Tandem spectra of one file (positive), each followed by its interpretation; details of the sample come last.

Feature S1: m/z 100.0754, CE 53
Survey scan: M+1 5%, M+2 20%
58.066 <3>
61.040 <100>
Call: Tentative composition C5H10NO+. A better scan would help confirm this. Much of the strong signal is not assigned to this ion. RT = 389 s

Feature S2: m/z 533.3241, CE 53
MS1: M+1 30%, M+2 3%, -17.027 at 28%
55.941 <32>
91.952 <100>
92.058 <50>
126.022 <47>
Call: Tentative composition C26H49N2O7S+. A better scan would help confirm this. Much of the strong signal is not assigned to this ion. RT = 389 s

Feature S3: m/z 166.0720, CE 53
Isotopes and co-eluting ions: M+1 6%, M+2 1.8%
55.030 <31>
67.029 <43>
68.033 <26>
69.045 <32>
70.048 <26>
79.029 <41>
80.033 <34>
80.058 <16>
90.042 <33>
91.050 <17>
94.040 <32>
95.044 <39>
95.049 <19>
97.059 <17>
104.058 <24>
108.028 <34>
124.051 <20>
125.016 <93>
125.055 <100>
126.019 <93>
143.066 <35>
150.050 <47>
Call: Ion C6H8N5O+, likely [M+H]+ of C6H7N5O; structure open. Much of the strong signal is not assigned to this ion. RT = 396 s

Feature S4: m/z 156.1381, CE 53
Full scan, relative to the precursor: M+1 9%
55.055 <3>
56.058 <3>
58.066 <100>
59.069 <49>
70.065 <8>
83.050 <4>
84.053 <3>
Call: [M+H]+ of C9H17NO, probably Triacetonamine, CC1(C)CC(=O)CC(C)(C)N1. RT = 406 s.
Assigned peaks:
- 58.066: C3H8N+
- 70.065: C4H8N+
- 83.050: C5H7O+
Candidates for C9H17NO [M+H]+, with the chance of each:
- Triacetonamine, CC1(C)CC(=O)CC(C)(C)N1 86%
- not listed 14%

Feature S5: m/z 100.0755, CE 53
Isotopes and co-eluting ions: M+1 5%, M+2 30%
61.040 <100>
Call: Tentative composition C5H10NO+. A better scan would help confirm this. Much of the strong signal is not assigned to this ion. RT = 412 s

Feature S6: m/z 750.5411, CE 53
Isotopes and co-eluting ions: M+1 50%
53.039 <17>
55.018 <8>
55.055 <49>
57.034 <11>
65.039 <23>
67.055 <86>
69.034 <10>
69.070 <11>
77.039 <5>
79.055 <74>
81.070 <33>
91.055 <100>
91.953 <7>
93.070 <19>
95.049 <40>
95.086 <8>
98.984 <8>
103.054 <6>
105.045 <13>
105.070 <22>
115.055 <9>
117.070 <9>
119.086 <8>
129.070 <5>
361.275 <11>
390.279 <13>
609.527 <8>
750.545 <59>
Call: Tentatively the lipid PE O-38:6 (C43H76NO7P, [M+H]+). RT = 412 s.
Assigned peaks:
- 53.039: C4H5+
- 55.018: C3H3O+
- 55.055: C4H7+
- 57.034: C3H5O+
- 65.039: C5H5+
- 67.055: C5H7+
- 69.034: C4H5O+
- 69.070: C5H9+
- 77.039: C6H5+
- 79.055: C6H7+
- 81.070: C6H9+
- 91.055: C7H7+
- 93.070: C7H9+
- 95.049: C6H7O+
- 95.086: C7H11+
- 98.984: H4O4P+
- 103.054: C8H7+
- 105.070: C8H9+
- 115.055: C9H7+
- 117.070: C9H9+
- 119.086: C9H11+
- 129.070: C10H9+
- 361.275: C23H37O3+
- 390.279: C27H36NO+
- 609.527: C41H69O3+
- 750.545: C43H77NO7P+ (precursor)

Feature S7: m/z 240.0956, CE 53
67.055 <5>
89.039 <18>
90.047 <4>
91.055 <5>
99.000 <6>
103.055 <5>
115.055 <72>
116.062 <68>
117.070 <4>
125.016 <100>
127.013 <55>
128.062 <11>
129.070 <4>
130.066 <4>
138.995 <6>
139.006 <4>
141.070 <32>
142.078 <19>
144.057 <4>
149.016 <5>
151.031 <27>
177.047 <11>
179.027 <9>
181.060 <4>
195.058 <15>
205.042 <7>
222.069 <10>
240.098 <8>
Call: Ion formula C13H17ClNO+; adduct and structure open. The selected precursor is its M+2 isotope peak. The spectrum may be mixed. RT = 412 s

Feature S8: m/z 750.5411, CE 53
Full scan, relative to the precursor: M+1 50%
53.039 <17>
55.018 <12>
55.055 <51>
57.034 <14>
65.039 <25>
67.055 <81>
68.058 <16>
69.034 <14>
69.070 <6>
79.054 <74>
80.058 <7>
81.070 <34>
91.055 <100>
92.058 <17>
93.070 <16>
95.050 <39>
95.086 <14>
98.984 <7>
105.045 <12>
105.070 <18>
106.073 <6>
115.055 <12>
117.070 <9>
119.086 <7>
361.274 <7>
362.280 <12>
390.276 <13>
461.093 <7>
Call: Tentative composition C43H77NO7P+. RT = 413 s.
Assigned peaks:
- 53.039: C4H5+
- 55.018: C3H3O+
- 55.055: C4H7+
- 57.034: C3H5O+
- 65.039: C5H5+
- 67.055: C5H7+
- 69.034: C4H5O+
- 69.070: C5H9+
- 79.054: C6H7+
- 81.070: C6H9+
- 91.055: C7H7+
- 93.070: C7H9+
- 95.050: C6H7O+
- 95.086: C7H11+
- 98.984: H4O4P+
- 105.070: C8H9+
- 115.055: C9H7+
- 117.070: C9H9+
- 119.086: C9H11+
- 361.274: C23H37O3+

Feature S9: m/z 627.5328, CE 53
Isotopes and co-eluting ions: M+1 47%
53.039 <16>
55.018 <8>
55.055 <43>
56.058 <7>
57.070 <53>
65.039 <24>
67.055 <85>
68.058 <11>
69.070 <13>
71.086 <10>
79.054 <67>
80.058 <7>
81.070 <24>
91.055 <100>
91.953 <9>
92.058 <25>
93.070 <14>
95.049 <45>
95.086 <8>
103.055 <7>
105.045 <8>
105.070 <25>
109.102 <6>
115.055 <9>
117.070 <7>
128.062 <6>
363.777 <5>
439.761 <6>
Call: Candidate ion formulas, none certain: C41H71O4+, score 0.87. Under C41H71O4+: main product ions: 117.070 C9H9+, 115.055 C9H7+, 109.102 C8H13+, 105.070 C8H9+, 103.055 C8H7+, 95.086 C7H11+, 95.049 C6H7O+, 93.070 C7H9+, 91.055 C7H7+, 81.070 C6H9+, 79.054 C6H7+, 71.086 C5H11+, 69.070 C5H9+, 67.055 C5H7+, 65.039 C5H5+, 57.070 C4H9+, 55.055 C4H7+, 55.018 C3H3O+, 53.039 C4H5+. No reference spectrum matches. RT = 419 s

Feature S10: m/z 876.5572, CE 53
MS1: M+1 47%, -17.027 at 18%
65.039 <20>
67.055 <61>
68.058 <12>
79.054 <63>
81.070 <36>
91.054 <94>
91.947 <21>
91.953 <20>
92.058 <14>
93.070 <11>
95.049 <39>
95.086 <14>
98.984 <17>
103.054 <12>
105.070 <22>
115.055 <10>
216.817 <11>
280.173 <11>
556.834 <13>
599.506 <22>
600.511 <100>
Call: No formula scored well. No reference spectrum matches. RT = 423 s

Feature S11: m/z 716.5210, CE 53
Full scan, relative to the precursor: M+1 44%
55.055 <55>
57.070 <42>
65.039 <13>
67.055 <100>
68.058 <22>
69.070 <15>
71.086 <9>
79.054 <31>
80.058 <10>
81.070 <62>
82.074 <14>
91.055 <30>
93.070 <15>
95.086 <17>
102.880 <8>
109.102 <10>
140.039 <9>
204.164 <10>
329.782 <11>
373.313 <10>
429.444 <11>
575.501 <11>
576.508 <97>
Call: Tentative composition C39H75NO8P+. RT = 429 s.
Assigned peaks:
- 55.055: C4H7+
- 57.070: C4H9+
- 65.039: C5H5+
- 67.055: C5H7+
- 69.070: C5H9+
- 71.086: C5H11+
- 79.054: C6H7+
- 81.070: C6H9+
- 91.055: C7H7+
- 93.070: C7H9+
- 95.086: C7H11+
- 109.102: C8H13+

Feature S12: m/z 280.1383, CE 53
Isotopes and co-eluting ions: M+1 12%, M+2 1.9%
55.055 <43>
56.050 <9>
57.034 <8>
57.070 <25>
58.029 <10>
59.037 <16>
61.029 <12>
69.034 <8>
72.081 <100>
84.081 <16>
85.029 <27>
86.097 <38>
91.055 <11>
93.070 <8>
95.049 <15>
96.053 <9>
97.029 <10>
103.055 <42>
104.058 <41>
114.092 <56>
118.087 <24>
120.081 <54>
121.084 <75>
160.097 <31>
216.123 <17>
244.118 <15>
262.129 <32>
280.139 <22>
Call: Ion C11H22NO7+, likely [M+H]+ of C11H21NO7; structure open. RT = 432 s.
Assigned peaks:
- 55.055: C4H7+
- 56.050: C3H6N+
- 57.034: C3H5O+
- 57.070: C4H9+
- 58.029: C2H4NO+
- 61.029: C2H5O2+
- 69.034: C4H5O+
- 72.081: C4H10N+
- 84.081: C5H10N+
- 85.029: C4H5O2+
- 86.097: C5H12N+
- 91.055: C7H7+
- 93.070: C7H9+
- 95.049: C6H7O+
- 97.029: C5H5O2+
- 103.055: C8H7+
- 114.092: C6H12NO+
- 118.087: C5H12NO2+
- 120.081: C8H10N+
- 160.097: C7H14NO3+
- 216.123: C10H18NO4+
- 244.118: C11H18NO5+
- 262.129: C11H20NO6+
- 280.139: C11H22NO7+ (precursor)
Candidates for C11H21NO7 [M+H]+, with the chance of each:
- CC(C)C(NC1OC(CO)C(O)C(O)C1O)C(=O)O 14%
- CC(C)C(NC(C=O)C(O)C(O)C(O)CO)C(=O)O 12%
- Fructosyl valine, CC(C)C(NC1(CO)OC(CO)C(O)C1O)C(=O)O 4%
- CC(C)C(N)C(=O)OC(C=O)C(O)C(O)C(O)CO 3%
- not listed 67%

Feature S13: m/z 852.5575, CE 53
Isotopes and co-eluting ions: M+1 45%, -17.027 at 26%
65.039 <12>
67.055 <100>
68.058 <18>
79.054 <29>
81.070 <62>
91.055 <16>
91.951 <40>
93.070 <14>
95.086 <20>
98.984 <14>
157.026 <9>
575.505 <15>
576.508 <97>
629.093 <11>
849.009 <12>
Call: Probably PI 34:2, C43H79O13P, as [M+NH4]+. A better scan would help confirm this. RT = 433 s.
Assigned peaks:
- 65.039: C5H5+
- 67.055: C5H7+
- 79.054: C6H7+
- 81.070: C6H9+
- 91.055: C7H7+
- 93.070: C7H9+
- 95.086: C7H11+
- 98.984: H4O4P+
- 157.026: C3H10O5P+
- 575.505: C37H67O4+

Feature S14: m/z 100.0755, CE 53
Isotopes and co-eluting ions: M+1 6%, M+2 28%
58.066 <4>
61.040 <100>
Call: Tentative composition C5H10NO+. Much of the strong signal is not assigned to this ion. RT = 435 s

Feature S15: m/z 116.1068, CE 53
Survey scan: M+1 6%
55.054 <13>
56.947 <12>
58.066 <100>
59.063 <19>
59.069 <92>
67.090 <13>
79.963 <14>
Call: Ion formula C6H14NO+; adduct and structure open. Much of the strong signal is not assigned to this ion. RT = 436 s

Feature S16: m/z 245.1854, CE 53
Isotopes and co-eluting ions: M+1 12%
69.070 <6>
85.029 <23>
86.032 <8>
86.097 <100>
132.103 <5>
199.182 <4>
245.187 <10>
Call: [M+H]+ of C12H24N2O3; a weak lead is Leucylleucine, CC(C)CC(N)C(=O)NC(CC(C)C)C(=O)O or something close to it. RT = 439 s.
Assigned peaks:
- 69.070: C5H9+
- 85.029: C4H5O2+
- 86.097: C5H12N+
- 132.103: C6H14NO2+
- 245.187: C12H25N2O3+ (precursor)
Candidates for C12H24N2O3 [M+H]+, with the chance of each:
- Leucylleucine, CC(C)CC(N)C(=O)NC(CC(C)C)C(=O)O 55%
- H-Leu-Ile-OH, CCC(C)C(NC(=O)C(N)CC(C)C)C(=O)O 5%
- H-Ile-Leu-OH, CCC(C)C(N)C(=O)NC(CC(C)C)C(=O)O 4%
- Isoleucylisoleucine, CCC(C)C(N)C(=O)NC(C(=O)O)C(C)CC 3%
- not listed 33%

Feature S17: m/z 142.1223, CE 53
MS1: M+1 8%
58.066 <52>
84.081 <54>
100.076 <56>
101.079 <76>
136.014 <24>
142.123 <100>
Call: Ion formula C8H16NO+; adduct and structure open. RT = 452 s.
Assigned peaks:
- 58.066: C3H8N+
- 84.081: C5H10N+
- 100.076: C5H10NO+
- 142.123: C8H16NO+ (precursor)
Candidates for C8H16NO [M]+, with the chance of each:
- dimethyl-(2-oxopropyl)-prop-2-enylazanium, C=CC[N+](C)(C)CC(C)=O 46%
- 2-acetyl-1,1-dimethylpyrrolidin-1-ium, CC(=O)C1CCC[N+]1(C)C 9%
- not listed 45%

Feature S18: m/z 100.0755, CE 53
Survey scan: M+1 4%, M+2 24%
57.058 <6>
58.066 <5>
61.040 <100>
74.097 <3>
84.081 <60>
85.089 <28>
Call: Tentative composition C5H10NO+. May be an in-source fragment. Much of the strong signal is not assigned to this ion. RT = 452 s

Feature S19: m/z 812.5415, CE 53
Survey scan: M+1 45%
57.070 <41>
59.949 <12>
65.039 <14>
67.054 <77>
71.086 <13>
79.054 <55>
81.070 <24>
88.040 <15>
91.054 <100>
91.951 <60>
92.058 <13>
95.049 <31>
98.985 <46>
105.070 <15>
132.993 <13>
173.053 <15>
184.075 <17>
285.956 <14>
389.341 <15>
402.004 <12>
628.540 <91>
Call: No formula scored well. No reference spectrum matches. RT = 453 s

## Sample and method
Sample origin: Rattus norvegicus
MS platform: Thermo Q Exactive Orbitrap
Preparation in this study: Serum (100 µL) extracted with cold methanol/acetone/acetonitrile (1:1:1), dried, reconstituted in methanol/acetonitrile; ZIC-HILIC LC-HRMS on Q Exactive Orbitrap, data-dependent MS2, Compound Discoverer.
Sample: dose: 15 mg/kg/day; treatment: fluoxetine; material: serum; time: 3 weeks treatment; health: control (group housed)
Study: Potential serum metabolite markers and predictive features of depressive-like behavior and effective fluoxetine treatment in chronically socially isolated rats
